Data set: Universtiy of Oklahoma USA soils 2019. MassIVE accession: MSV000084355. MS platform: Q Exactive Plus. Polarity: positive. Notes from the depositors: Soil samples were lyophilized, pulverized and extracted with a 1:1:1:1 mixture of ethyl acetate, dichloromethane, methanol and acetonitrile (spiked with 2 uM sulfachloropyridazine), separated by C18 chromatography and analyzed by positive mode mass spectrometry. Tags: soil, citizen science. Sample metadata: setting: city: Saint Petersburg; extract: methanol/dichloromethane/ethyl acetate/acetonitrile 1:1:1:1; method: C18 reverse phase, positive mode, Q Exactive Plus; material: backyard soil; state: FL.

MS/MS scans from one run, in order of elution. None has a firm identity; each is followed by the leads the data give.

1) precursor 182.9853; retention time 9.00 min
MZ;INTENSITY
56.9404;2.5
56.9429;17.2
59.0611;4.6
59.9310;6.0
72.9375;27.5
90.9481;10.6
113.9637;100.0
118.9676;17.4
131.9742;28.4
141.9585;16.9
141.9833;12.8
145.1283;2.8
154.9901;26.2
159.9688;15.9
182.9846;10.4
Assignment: Reads as inorganic or metal-containing ion.

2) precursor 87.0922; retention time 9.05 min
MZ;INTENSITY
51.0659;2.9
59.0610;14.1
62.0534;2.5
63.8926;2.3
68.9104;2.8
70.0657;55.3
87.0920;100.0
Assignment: Ion C4H11N2+, likely [M+H]+ of C4H10N2; structure open.
Ranked candidates for C4H10N2 [M+H]+: Piperazine, C1CNCCN1 0.45 | none of these 0.55
Peaks: 59.0610 C2H7N2+ (loss of C2H4) | 70.0657 C4H8N+ (loss of NH3) | 87.0920 C4H11N2+ (precursor)

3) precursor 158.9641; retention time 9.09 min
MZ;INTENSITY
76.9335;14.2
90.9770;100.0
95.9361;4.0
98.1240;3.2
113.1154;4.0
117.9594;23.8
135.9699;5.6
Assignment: Reads as inorganic or metal-containing ion.

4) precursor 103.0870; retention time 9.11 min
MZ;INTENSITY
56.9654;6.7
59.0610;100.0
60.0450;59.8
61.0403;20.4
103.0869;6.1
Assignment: Ion C4H11N2O+, likely [M+H]+ of C4H10N2O; structure open.
Ranked candidates for C4H10N2O [M+H]+: 2,5-dimethyl-1,3,4-oxadiazolidine, CC1NNC(C)O1 0.09 | 3,5-dimethyl-1,2,4-oxadiazolidine, CC1NOC(C)N1 0.03 | none of these 0.88
Peaks: 59.0610 C2H7N2+ (loss of C2H4O) | 60.0450 C2H6NO+ (loss of C2H5N) | 103.0869 C4H11N2O+ (precursor)

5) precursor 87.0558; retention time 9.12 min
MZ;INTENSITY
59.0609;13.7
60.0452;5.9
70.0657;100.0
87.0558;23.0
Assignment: Best ion formula, uncertain: C3H7N2O+. This spectrum alone may not be enough to confirm it.

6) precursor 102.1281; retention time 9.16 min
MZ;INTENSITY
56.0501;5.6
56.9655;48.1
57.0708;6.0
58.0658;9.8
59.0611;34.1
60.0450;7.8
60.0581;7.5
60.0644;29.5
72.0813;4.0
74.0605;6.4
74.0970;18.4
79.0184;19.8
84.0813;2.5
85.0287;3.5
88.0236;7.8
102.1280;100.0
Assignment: Best ion formula, uncertain: C6H16N+.

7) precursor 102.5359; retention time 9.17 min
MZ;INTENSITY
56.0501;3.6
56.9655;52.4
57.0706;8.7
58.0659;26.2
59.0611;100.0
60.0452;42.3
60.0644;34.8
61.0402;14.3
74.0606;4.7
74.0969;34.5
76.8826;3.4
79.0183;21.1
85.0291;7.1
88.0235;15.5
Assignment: Unknown.

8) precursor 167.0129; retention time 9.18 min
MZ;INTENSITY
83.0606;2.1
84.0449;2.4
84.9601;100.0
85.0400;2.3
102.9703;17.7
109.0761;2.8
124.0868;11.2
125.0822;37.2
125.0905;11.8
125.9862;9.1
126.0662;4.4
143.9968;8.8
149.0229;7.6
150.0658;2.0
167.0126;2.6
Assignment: Reads as inorganic or metal-containing ion.

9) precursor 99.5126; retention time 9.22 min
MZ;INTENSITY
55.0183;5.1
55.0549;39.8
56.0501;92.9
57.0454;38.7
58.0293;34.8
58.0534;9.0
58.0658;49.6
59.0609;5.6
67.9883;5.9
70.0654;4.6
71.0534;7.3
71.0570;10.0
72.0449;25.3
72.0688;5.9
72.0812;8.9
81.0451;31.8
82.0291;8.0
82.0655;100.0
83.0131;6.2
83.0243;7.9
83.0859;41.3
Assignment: Unassigned.

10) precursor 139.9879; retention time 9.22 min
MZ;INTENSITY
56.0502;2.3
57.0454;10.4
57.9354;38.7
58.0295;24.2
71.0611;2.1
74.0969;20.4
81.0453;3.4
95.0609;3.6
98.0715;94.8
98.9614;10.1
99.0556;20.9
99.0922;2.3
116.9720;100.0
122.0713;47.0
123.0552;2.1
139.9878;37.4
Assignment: Unassigned.

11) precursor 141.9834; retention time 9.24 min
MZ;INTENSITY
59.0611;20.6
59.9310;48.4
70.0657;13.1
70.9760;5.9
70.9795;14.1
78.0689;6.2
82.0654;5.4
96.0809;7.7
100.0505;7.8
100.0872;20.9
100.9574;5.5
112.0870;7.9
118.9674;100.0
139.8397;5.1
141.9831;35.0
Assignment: No confident match or formula.

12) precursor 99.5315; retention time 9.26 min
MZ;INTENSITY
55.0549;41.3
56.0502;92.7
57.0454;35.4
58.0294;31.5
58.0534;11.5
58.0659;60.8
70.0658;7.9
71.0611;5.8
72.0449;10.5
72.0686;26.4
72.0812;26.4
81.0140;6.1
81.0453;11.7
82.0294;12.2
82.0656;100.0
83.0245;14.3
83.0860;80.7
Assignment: Unassigned.

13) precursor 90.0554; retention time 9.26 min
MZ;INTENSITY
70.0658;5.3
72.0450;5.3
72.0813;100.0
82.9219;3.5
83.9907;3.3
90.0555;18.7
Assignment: Composition C3H8NO2+; not identified further. Some main peaks are unassigned, so the spectrum may be mixed.

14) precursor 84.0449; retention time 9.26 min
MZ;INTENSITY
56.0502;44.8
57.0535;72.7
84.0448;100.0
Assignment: Composition C4H6NO+; not identified further. Possibly formed in the source.

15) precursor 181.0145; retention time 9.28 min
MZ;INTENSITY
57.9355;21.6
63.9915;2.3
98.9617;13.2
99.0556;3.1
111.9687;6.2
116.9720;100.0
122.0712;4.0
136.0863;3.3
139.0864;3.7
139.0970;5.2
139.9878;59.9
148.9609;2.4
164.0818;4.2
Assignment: Reads as inorganic or metal-containing ion.
